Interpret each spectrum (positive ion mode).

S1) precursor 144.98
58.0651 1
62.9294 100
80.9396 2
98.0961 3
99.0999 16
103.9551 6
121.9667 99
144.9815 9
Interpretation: Likely inorganic or metal-containing ion. This scan alone may not settle the call. Estimated probability 0.78. tR 9.8 min.

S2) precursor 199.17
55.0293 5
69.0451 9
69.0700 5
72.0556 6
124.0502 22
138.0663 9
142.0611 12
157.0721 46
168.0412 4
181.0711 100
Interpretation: Fragments with one fitting formula: 69.0700 C5H9+. tR 9.8 min.

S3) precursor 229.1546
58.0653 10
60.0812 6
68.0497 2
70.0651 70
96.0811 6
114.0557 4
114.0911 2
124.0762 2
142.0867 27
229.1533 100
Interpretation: Fragments with one fitting formula: 96.0811 C6H10N+, 70.0651 C4H8N+, 60.0812 C3H10N+, 58.0653 C3H8N+. Commonly read as 70.0651 (proline immonium), though other structures fit. tR 9.9 min.

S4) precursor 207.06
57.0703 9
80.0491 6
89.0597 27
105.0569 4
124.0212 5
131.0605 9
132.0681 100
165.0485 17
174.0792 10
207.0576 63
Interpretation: Fragments with one fitting formula: 131.0605 C8H7N2+, 80.0491 C5H6N+. tR 9.9 min.

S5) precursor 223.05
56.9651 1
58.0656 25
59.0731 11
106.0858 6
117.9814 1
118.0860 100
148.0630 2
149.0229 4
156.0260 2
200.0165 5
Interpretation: No annotation. tR 9.9 min.

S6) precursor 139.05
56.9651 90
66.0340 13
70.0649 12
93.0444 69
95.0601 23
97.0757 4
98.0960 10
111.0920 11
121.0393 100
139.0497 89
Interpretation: Fragments with one fitting formula: 121.0393 C6H5N2O+, 95.0601 C5H7N2+, 93.0444 C5H5N2+, 66.0340 C4H4N+. tR 9.9 min.

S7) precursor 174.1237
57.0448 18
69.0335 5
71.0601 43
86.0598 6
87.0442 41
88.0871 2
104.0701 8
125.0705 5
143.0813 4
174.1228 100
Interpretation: Fragments with one fitting formula: 143.0813 C6H11N2O2+, 87.0442 C4H7O2+, 86.0598 C4H8NO+, 71.0601 C3H7N2+, 69.0335 C4H5O+, 57.0448 C2H5N2+. tR 9.9 min.

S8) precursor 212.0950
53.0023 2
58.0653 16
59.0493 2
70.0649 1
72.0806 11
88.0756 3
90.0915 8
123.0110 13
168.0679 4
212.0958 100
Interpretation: Fragments with one fitting formula: 90.0915 C4H12NO+, 88.0756 C4H10NO+, 72.0806 C4H10N+, 59.0493 C3H7O+, 58.0653 C3H8N+. tR 9.9 min.

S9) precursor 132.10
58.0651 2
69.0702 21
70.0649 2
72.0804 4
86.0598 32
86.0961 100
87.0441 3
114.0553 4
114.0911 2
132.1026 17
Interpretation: Fragments with one fitting formula: 86.0961 C5H12N+, 86.0598 C4H8NO+. Commonly read as 86.0961 (leucine or isoleucine immonium), though other structures fit. tR 9.9 min.

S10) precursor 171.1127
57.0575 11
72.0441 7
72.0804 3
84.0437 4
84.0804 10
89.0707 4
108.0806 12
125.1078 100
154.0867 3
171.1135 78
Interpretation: Fragments with one fitting formula: 108.0806 C7H10N+, 84.0804 C5H10N+, 72.0441 C3H6NO+. tR 9.9 min.

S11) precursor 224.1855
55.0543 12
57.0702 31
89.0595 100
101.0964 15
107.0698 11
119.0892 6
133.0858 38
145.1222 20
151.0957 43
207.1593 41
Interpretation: Fragments with one fitting formula: 107.0698 C4H11O3+. tR 9.9 min.

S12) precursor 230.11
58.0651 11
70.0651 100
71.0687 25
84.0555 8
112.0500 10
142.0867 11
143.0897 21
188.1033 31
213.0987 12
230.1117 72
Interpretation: Fragments with one fitting formula: 70.0651 C4H8N+, 58.0651 C3H8N+. Commonly read as 70.0651 (proline immonium), though other structures fit. tR 9.9 min.

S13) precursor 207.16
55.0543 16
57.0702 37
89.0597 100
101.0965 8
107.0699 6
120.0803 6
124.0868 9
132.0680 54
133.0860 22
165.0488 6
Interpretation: Fragments with one fitting formula: 133.0860 C6H13O3+, 124.0868 C6H10N3+, 120.0803 C8H10N+, 107.0699 C4H11O3+, 101.0965 C6H13O+, 89.0597 C4H9O2+, 57.0702 C4H9+. Commonly read as 133.0860 (polyethylene glycol unit), 89.0597 (polyethylene glycol unit), though other structures fit. tR 10.0 min.

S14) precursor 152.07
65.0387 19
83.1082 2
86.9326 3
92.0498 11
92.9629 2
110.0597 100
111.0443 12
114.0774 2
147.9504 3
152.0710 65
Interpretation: Fragments with one fitting formula: 111.0443 C6H7O2+, 110.0597 C6H8NO+, 92.0498 C6H6N+, 65.0387 C5H5+. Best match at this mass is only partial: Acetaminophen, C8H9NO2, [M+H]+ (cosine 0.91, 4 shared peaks). tR 10.0 min.

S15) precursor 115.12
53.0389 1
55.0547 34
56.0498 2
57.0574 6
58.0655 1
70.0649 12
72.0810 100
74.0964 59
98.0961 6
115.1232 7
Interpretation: Not annotated. tR 10.0 min.

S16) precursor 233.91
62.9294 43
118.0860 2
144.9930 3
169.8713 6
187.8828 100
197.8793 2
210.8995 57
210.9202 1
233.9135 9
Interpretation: Likely inorganic or metal-containing ion. Estimated probability 0.80. tR 10.0 min.

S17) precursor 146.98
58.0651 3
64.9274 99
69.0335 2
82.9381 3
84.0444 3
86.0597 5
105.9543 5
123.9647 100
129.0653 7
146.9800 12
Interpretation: Likely inorganic or metal-containing ion. Estimated probability 0.80. tR 10.0 min.

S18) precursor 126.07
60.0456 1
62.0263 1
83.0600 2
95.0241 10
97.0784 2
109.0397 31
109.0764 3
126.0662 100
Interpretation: Unknown. tR 10.0 min.

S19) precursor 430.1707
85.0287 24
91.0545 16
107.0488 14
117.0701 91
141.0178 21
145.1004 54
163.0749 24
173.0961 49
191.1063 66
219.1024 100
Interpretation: Fragments with one fitting formula: 117.0701 C9H9+, 107.0488 C7H7O+, 91.0545 C7H7+, 85.0287 C4H5O2+. Commonly read as 91.0545 (benzyl or tropylium), though other structures fit. tR 10.1 min.

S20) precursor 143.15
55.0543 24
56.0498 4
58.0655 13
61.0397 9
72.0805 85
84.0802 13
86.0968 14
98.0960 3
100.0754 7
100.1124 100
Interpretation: The ion at 72.0805 would be the monomer if this is a proton-bound dimer. tR 10.1 min.

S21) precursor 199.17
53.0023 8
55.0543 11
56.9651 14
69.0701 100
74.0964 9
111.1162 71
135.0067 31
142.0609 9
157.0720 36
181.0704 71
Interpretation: Fragments with one fitting formula: 69.0701 C5H9+, 55.0543 C4H7+. tR 10.1 min.

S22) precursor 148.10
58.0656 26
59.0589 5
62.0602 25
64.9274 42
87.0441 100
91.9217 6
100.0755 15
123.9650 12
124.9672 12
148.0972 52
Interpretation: Not annotated. tR 10.1 min.

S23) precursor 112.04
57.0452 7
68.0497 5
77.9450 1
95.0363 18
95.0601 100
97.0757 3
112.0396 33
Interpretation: Fragments with one fitting formula: 68.0497 C4H6N+. tR 10.1 min.

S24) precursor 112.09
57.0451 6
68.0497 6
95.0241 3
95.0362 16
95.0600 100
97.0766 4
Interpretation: No confident match or formula. tR 10.1 min.

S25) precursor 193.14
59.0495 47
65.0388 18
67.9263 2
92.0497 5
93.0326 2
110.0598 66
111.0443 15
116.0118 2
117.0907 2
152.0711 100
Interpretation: No confident match or formula. tR 10.1 min.

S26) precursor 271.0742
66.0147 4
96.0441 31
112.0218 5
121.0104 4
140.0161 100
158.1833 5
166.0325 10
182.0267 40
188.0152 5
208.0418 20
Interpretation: Fragments with one fitting formula: 96.0441 C5H6NO+. tR 10.2 min.

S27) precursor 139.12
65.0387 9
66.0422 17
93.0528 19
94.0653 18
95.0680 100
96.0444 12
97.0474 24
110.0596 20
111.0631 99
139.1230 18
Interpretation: No confident match or formula. tR 10.2 min.

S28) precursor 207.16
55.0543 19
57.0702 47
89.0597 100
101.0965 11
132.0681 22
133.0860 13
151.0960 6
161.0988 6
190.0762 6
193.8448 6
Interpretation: Fragments with one fitting formula: 133.0860 C6H13O3+, 101.0965 C6H13O+, 89.0597 C4H9O2+, 57.0702 C4H9+. Commonly read as 89.0597 (polyethylene glycol unit), though other structures fit. tR 10.3 min.

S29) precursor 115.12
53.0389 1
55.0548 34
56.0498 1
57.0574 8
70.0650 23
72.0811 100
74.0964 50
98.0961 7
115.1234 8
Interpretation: No annotation. tR 10.3 min.

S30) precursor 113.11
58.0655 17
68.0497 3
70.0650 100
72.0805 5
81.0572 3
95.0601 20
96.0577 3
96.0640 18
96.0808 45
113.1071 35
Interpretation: No confident match or formula. tR 10.3 min.

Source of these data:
Organism or sample type: Homo sapiens
Instrument: Q Exactive
Preparation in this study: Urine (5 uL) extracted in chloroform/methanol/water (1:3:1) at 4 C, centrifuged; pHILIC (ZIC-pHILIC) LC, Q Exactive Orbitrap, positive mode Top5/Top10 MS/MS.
Sample metadata: material: urine; method: pHILIC, Q Exactive, positive mode MS/MS; clinical group: resistant hypertension patients; smoking: NonSmoker; extract: chloroform/methanol/water (1:3:1)
Project: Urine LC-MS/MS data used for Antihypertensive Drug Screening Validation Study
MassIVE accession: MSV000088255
